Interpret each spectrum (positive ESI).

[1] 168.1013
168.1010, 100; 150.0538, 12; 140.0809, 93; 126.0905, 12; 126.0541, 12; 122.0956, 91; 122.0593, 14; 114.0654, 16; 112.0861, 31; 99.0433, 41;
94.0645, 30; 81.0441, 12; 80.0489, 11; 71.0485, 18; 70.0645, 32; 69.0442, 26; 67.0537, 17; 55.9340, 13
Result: Ion formula C9H14NO2+; adduct and structure open. Estimated probability 0.97. It comes off at 1.6 min.
Peak formulas, by exact mass: 67.0537: C5H7+ | 70.0645: C4H8N+ loss of C5H6O2 | 71.0485: C4H7O+ loss of C5H7NO | 80.0489: C5H6N+ loss of C4H8O2 | 94.0645: C6H8N+ loss of C3H6O2 | 99.0433: C5H7O2+ loss of C4H7N | 122.0593: C7H8NO+ loss of C2H6O | 122.0956: C8H12N+ loss of CH2O2 | 126.0541: C6H8NO2+ loss of C3H6 | 126.0905: C7H12NO+ loss of C2H2O | 168.1010: precursor

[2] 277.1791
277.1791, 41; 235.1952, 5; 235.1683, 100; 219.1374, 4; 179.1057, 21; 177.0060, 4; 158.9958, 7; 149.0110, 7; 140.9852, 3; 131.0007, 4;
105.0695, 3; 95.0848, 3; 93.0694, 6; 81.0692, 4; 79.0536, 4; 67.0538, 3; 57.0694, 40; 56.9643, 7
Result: C17H25O3+; most likely C17H24O3 as [M+H]+. No structure assigned. Estimated probability 0.78. It comes off at 1.6 min.
Candidates for C17H24O3 [M+H]+, with the chance of each: (2,6-ditert-butyl-4-formylphenyl) acetate, CC(=O)Oc1c(C(C)(C)C)cc(C=O)cc1C(C)(C)C 0.28 | (2,4-ditert-butyl-6-formylphenyl) acetate, CC(=O)Oc1c(C=O)cc(C(C)(C)C)cc1C(C)(C)C 0.05 | (3,6-ditert-butyl-2-formylphenyl) acetate, CC(=O)Oc1c(C(C)(C)C)ccc(C(C)(C)C)c1C=O 0.03 | CC(=O)OC=C1C=C(C(C)(C)C)C(=O)C(C(C)(C)C)=C1 0.03 | something else 0.61
Peak formulas, by exact mass: 57.0694: C4H9+ | 93.0694: C7H9+ | 179.1057: C11H15O2+ loss of C6H10O | 235.1683: C15H23O2+ loss of C2H2O | 277.1791: precursor

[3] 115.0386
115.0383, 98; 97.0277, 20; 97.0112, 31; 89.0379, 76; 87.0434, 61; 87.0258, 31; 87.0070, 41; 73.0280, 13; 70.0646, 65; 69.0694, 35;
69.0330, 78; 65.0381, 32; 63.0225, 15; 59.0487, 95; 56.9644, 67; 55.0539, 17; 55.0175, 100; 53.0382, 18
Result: Precursor loses CO to 87.0434, C2H4 to 87.0070, CH2O2 to 69.0330, C2H4O2 to 55.0175. Fragments with one fitting formula: 97.0277 C5H5O2+, 87.0434 C4H7O2+, 87.0070 C3H3O3+, 73.0280 C3H5O2+, 69.0330 C4H5O+, 65.0381 C5H5+, 63.0225 C5H3+, 59.0487 C3H7O+, 55.0539 C4H7+, 55.0175 C3H3O+, 53.0382 C4H5+. No confident formula. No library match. It comes off at 1.6 min.

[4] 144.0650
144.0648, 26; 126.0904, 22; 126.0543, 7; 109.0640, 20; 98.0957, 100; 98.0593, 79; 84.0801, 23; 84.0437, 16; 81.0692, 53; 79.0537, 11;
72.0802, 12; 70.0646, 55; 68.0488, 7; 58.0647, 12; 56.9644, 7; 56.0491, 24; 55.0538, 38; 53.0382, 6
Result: Ion formula C6H10NO3+; adduct and structure open. Estimated probability 0.95. It comes off at 1.6 min.
Peak formulas, by exact mass: 53.0382: C4H5+ loss of C2H5NO3 | 55.0538: C4H7+ loss of C2H3NO3 | 56.0491: C3H6N+ loss of C3H4O3 | 58.0647: C3H8N+ loss of C3H2O3 | 68.0488: C4H6N+ loss of C2H4O3 | 70.0646: C4H8N+ loss of C2H2O3 | 72.0802: C4H10N+ loss of C2O3 | 84.0437: C4H6NO+ loss of C2H4O2 | 98.0593: C5H8NO+ loss of CH2O2 | 126.0543: C6H8NO2+ loss of H2O | 144.0648: precursor

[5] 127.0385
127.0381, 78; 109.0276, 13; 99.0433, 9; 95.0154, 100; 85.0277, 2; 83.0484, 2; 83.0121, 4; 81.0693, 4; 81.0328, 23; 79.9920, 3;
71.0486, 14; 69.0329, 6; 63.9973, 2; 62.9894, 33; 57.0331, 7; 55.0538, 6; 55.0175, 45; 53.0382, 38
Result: Ion formula C6H7O3+; adduct and structure open. It comes off at 1.6 min.

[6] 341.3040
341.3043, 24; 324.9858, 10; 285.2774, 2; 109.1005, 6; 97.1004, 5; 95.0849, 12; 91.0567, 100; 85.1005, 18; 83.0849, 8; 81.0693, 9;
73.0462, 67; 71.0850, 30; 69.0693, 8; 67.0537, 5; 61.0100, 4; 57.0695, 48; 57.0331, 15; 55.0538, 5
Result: Ion formula C21H41O3+; adduct and structure open. Some main peaks are unassigned, so the spectrum may be mixed. It comes off at 1.6 min.

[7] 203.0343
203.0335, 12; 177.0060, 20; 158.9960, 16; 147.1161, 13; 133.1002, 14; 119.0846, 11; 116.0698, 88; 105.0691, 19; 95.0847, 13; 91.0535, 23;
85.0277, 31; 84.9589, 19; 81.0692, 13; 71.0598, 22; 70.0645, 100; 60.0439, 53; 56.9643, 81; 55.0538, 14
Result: Fragments with one fitting formula: 71.0598 C3H7N2+, 70.0645 C4H8N+, 60.0439 C2H6NO+. Possible markers: 70.0645 (proline immonium). No confident formula. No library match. It comes off at 1.6 min.

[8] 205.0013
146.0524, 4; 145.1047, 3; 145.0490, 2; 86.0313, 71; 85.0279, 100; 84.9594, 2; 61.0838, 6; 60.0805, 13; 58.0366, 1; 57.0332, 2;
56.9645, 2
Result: Likely calcium adduct ion: CaC5H9O6+. This scan alone may not settle the call. Estimated probability 0.77. It comes off at 1.6 min.

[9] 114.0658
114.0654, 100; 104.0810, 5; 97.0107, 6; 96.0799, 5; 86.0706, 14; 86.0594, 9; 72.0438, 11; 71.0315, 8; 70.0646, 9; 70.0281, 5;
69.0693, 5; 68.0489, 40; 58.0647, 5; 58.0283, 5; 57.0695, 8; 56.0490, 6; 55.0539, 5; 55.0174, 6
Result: C4H8N3O+; most likely C4H7N3O as [M+H]+. No structure assigned. It comes off at 1.7 min.

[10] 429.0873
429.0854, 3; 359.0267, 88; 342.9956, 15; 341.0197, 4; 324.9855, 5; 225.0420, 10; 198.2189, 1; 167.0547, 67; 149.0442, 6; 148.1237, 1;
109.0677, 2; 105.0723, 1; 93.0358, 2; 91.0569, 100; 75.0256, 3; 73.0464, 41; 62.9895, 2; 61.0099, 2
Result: Likely siloxane background ion. Estimated probability 0.95. It comes off at 1.7 min.

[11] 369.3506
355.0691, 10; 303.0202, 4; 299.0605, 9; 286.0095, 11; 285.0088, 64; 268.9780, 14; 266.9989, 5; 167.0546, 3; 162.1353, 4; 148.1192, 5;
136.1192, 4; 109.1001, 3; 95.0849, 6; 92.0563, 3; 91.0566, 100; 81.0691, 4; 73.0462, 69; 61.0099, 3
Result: Likely siloxane background ion. Estimated probability 0.95. It comes off at 1.7 min.

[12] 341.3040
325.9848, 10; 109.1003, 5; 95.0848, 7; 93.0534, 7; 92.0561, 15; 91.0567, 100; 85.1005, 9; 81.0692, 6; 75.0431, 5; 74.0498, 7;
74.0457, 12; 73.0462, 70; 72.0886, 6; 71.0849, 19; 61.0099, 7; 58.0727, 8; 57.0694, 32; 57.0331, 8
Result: Ion formula C21H41O3+; adduct and structure open. This scan alone may not settle the call. Some main peaks are unassigned, so the spectrum may be mixed. It comes off at 1.7 min.

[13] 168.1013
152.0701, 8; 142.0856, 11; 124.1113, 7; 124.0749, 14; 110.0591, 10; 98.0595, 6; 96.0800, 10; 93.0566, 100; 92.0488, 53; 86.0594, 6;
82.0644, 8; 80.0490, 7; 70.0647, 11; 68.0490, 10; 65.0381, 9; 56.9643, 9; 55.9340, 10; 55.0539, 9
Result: C9H14NO2+; most likely C9H13NO2 as [M+H]+. No structure assigned. Estimated probability 0.75. It comes off at 1.7 min.
Peak formulas, by exact mass: 55.0539: C4H7+ | 65.0381: C5H5+ | 68.0490: C4H6N+ | 70.0647: C4H8N+ loss of C5H6O2 | 80.0490: C5H6N+ loss of C4H8O2 | 82.0644: C5H8N+ loss of C4H6O2 | 86.0594: C4H8NO+ loss of C5H6O | 92.0488: C6H6N+ loss of C3H8O2 | 93.0566: C6H7N+• | 96.0800: C6H10N+ loss of C3H4O2 | 98.0595: C5H8NO+ loss of C4H6O | 110.0591: C6H8NO+ loss of C3H6O | 124.0749: C7H10NO+ loss of C2H4O | 124.1113: C8H14N+ loss of CO2 | 142.0856: C7H12NO2+ loss of C2H2 | 152.0701: C8H10NO2+ loss of CH4

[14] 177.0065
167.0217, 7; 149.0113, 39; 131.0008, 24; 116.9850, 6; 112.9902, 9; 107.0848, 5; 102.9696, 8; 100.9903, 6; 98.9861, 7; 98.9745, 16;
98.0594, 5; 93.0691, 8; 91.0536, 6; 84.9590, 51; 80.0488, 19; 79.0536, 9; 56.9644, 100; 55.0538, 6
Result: Likely calcium adduct ion: CaC4H9O5+. Estimated probability 0.90. It comes off at 1.7 min.

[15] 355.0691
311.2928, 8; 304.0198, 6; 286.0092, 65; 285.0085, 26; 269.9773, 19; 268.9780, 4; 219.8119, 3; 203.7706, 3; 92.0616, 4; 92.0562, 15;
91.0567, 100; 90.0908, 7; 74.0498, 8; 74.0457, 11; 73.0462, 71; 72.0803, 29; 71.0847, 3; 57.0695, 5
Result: Fragments with one fitting formula: 90.0908 C4H12NO+, 72.0803 C4H10N+, 57.0695 C4H9+. No confident formula. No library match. It comes off at 1.7 min.

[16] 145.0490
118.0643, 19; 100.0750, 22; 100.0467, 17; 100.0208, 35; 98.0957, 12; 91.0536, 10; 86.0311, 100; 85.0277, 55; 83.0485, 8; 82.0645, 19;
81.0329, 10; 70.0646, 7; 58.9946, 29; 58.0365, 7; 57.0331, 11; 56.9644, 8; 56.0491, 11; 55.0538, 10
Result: Ion formula C6H9O4+; adduct and structure open. Some main peaks are unassigned, so the spectrum may be mixed. It comes off at 1.7 min.

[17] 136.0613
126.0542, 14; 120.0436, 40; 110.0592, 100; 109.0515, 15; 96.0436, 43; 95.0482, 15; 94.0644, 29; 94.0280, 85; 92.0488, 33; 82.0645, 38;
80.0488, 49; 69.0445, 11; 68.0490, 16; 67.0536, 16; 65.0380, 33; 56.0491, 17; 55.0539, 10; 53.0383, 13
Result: Tentative composition C5H6N5+. This scan alone may not settle the call. It comes off at 1.7 min.

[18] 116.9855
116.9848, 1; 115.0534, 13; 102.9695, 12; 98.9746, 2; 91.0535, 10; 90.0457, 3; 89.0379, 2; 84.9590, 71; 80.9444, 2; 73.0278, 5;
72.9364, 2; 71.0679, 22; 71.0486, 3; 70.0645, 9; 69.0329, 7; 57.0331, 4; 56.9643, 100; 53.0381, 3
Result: Likely inorganic or metal-containing ion. Estimated probability 0.80. It comes off at 1.7 min.

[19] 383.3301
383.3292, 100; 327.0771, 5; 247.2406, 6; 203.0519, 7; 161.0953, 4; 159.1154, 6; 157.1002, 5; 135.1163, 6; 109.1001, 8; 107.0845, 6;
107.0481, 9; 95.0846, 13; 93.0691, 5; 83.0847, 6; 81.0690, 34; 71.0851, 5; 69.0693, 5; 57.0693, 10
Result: Tentatively 3,5-cholestadien-7-one, CC(C)CCCC(C)C1CCC2C3C(=O)C=C4C=CCCC4(C)C3CCC12C or a related isomer (C27H42O, [M+H]+). Likely class: Steroids and steroid derivatives. Estimated probability 0.51. It comes off at 1.7 min.
Candidates for C27H42O [M+H]+, with the chance of each: 3,5-cholestadien-7-one, CC(C)CCCC(C)C1CCC2C3C(=O)C=C4C=CCCC4(C)C3CCC12C 0.41 | CC(C)CCCC(C)C1CCC2C3=CC=C4CC(=O)CCC4(C)C3CCC21C 0.20 | CC(C)CCCC(C)C1CCC2C3=CC(=O)C4CC=CCC4(C)C3CCC21C 0.06 | something else 0.33
Peak formulas, by exact mass: 57.0693: C4H9+ | 69.0693: C5H9+ | 71.0851: C5H11+ | 81.0690: C6H9+ | 83.0847: C6H11+ | 93.0691: C7H9+ | 95.0846: C7H11+ | 107.0481: C7H7O+ | 107.0845: C8H11+ | 109.1001: C8H13+ | 135.1163: C10H15+ | 157.1002: C12H13+ | 159.1154: C12H15+ | 161.0953: C11H13O+ | 247.2406: C18H31+ | 383.3292: precursor

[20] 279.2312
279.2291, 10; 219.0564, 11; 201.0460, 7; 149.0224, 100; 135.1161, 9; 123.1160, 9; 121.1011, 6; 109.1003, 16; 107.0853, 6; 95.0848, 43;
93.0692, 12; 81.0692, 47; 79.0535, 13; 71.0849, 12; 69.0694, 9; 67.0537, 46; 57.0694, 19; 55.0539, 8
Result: Ion formula C18H31O2+; adduct and structure open. Estimated probability 1.00. It comes off at 1.7 min.
Peak formulas, by exact mass: 55.0539: C4H7+ | 57.0694: C4H9+ | 67.0537: C5H7+ | 69.0694: C5H9+ | 71.0849: C5H11+ | 79.0535: C6H7+ | 81.0692: C6H9+ | 93.0692: C7H9+ | 95.0848: C7H11+ | 107.0853: C8H11+ | 109.1003: C8H13+ | 121.1011: C9H13+ | 123.1160: C9H15+ | 135.1161: C10H15+ | 279.2291: precursor

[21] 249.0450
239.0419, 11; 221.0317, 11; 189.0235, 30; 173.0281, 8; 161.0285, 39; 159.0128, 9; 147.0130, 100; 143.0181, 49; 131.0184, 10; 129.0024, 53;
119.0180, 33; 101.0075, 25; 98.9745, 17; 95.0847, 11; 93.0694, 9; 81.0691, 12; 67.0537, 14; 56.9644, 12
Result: Precursor loses C2H4O2 to 189.0235. No confident formula. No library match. It comes off at 1.7 min.

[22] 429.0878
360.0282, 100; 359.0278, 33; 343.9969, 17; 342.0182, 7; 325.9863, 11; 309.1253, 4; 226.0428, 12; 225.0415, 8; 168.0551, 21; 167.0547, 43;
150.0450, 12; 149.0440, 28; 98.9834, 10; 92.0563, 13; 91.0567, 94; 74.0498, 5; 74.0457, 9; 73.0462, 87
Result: Likely siloxane background ion. This scan alone may not settle the call. Estimated probability 0.93. It comes off at 1.7 min.

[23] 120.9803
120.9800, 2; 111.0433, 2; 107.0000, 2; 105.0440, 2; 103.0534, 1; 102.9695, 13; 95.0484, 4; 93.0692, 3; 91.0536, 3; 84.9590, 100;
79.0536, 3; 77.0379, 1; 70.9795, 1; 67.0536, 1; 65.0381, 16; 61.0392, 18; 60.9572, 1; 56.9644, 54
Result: Likely calcium adduct ion: CaCH5O4+. Estimated probability 0.56. It comes off at 1.7 min.

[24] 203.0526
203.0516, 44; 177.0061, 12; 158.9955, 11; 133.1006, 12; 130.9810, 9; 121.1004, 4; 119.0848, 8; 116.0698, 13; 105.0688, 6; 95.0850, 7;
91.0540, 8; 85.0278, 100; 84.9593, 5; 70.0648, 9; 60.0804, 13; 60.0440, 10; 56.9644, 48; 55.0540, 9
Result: Tentative composition C6H12NaO6+. This scan alone may not settle the call. It comes off at 1.7 min.

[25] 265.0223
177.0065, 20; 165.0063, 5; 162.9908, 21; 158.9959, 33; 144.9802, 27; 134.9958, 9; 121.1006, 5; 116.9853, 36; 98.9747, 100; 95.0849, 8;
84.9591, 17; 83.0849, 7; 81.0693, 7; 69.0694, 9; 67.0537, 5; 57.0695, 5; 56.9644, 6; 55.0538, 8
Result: Likely calcium adduct ion: CaC7H13O8+. This scan alone may not settle the call. Estimated probability 0.90. It comes off at 1.7 min.

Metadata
Organism: Homo sapiens
Acquired on: Orbitrap Fusion Lumos
Study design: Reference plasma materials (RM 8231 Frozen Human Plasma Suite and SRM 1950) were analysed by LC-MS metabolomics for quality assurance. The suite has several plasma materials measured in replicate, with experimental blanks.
Group: suite 1 material C
Material: plasma (NIST RM 8231 suite)
Method: C18 HSS T3, positive mode
Extract: cold ethanol protein precipitation
Study: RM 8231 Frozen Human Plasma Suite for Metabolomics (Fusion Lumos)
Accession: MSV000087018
